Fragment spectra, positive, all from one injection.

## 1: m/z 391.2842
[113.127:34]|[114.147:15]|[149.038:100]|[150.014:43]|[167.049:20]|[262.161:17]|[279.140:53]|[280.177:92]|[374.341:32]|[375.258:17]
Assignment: Ion formula probably C24H39O4+. This scan alone may not settle the call. Some main peaks are unassigned, so the spectrum may be mixed. Retention 1808 s.

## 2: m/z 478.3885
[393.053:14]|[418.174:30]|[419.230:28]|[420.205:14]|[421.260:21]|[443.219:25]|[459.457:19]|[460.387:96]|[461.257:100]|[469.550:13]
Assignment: Ion formula probably C29H52NO4+. This scan alone may not settle the call. Retention 2015 s.

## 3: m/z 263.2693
[104.992:8]|[132.138:100] <C7H18NO+ (C7H17NO lost)>|[146.154:3]|[245.154:1]|[245.226:1]
Assignment: Ion formula probably C14H35N2O2+. Confidence 0.74. Retention 1888 s.

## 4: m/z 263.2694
[104.992:6]|[132.139:100] <C7H18NO+ (C7H17NO lost)>|[146.154:2]
Assignment: Ion formula probably C14H35N2O2+. Confidence 0.74. Retention 1797 s.

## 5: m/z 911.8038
[605.553:21] <C39H73O4+>|[606.557:9]|[607.567:12]|[608.572:4]|[627.534:22] <C39H72NaO4+>|[628.539:9]|[629.549:11]|[630.554:4]|[655.566:3] <C41H76NaO4+>|[911.808:100] <C57H108NaO6+ (precursor)>
Assignment: C57H108NaO6+; most likely C57H108O6 as [M+Na]+. No structure assigned. Likely class: Glycerolipids. Confidence 0.87. Retention 1768 s.

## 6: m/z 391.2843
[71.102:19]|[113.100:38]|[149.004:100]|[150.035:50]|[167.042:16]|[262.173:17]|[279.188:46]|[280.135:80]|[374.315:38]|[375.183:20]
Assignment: Ion formula probably C24H39O4+. This scan alone may not settle the call. Some main peaks are unassigned, so the spectrum may be mixed. Retention 2014 s.

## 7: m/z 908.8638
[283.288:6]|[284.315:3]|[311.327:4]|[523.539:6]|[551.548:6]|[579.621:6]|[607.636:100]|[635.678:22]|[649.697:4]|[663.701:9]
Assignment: Ion formula probably C57H114NO6+. Retention 1823 s.

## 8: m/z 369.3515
[109.101:5] <C8H13+>|[135.117:8] <C10H15+>|[147.117:9] <C11H15+>|[149.133:6] <C11H17+>|[161.133:10] <C12H17+>|[175.149:5] <C13H19+ (C14H26 lost)>|[215.180:5] <C16H23+ (C11H22 lost)>|[243.211:5] <C18H27+ (C9H18 lost)>|[327.079:11]|[369.353:100] <C27H45+ (precursor)>
Assignment: Tentatively Cholesterol, CC(C)CCCC(C)C1CCC2C3CC=C4CC(O)CCC4(C)C3CCC12C (C27H46O, [M+H-H2O]+). Likely class: Steroids and steroid derivatives. Confidence 0.60. Retention 1791 s.
Chance of each structure for C27H46O [M+H-H2O]+: Cholesterol, CC(C)CCCC(C)C1CCC2C3CC=C4CC(O)CCC4(C)C3CCC12C 60% | other 40%

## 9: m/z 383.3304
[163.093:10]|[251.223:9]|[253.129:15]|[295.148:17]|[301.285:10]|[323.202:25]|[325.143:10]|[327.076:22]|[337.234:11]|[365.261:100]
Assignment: Ion formula probably C27H43O+. This scan alone may not settle the call. Retention 1930 s.

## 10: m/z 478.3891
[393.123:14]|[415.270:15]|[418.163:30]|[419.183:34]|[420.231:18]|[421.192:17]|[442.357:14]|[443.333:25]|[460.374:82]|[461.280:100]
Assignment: Ion formula probably C29H52NO4+. Retention 1989 s.

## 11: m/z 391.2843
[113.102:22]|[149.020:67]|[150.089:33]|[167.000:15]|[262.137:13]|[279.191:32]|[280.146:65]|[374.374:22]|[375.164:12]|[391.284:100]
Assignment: Ion formula C24H39O4+; adduct and structure open. This scan alone may not settle the call. Some main peaks are unassigned, so the spectrum may be mixed. Retention 1935 s.

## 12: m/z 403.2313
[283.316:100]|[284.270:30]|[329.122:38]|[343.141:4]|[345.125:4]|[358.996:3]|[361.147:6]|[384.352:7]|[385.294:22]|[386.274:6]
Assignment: Ion formula probably C20H35O8+. This scan alone may not settle the call. Some main peaks are unassigned, so the spectrum may be mixed. Retention 1864 s.

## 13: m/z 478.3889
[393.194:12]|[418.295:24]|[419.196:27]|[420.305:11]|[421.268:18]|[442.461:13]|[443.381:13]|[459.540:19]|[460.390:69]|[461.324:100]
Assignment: Ion formula probably C29H52NO4+. This scan alone may not settle the call. Retention 1781 s.

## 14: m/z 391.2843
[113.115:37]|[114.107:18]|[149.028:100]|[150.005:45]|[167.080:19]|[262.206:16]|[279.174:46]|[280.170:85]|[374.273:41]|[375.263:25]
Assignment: Ion formula probably C24H39O4+. Some main peaks are unassigned, so the spectrum may be mixed. Retention 1970 s.

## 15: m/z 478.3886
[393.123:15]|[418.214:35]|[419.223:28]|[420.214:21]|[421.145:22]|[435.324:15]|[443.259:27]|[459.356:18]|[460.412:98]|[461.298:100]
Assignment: Ion formula probably C29H52NO4+. This scan alone may not settle the call. Retention 1946 s.

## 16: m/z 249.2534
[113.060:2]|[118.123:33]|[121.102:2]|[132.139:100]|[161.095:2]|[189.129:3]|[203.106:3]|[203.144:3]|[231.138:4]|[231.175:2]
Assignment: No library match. No confident formula. Fragments with one fitting formula: 132.139 C7H18NO+, 118.123 C6H16NO+. Retention 1971 s.

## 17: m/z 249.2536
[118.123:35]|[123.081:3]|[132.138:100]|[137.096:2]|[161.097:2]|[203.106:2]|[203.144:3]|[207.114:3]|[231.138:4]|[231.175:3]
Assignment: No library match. No confident formula. Fragments with one fitting formula: 132.138 C7H18NO+, 118.123 C6H16NO+. Retention 1832 s.

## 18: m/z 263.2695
[104.992:8]|[132.138:100] <C7H18NO+ (C7H17NO lost)>|[146.154:2]|[245.153:1]|[245.227:1]
Assignment: Ion formula probably C14H35N2O2+. Confidence 0.74. Retention 1958 s.

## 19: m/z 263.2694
[104.992:9]|[132.138:100] <C7H18NO+ (C7H17NO lost)>|[146.154:3]
Assignment: Ion formula probably C14H35N2O2+. Confidence 0.74. Retention 2001 s.

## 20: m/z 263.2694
[104.992:8]|[132.139:100] <C7H18NO+ (C7H17NO lost)>|[146.154:2]|[245.227:1]
Assignment: Ion formula probably C14H35N2O2+. Confidence 0.74. Retention 2027 s.

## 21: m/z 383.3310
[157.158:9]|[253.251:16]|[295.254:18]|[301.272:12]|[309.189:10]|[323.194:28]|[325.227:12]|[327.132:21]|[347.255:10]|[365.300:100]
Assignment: Ion formula probably C27H43O+. This scan alone may not settle the call. Retention 1803 s.

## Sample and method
MS platform: LTQ Velos ETD
Method: LC-MS/MS lipidomics positive mode
Run type: pooled QC
Study: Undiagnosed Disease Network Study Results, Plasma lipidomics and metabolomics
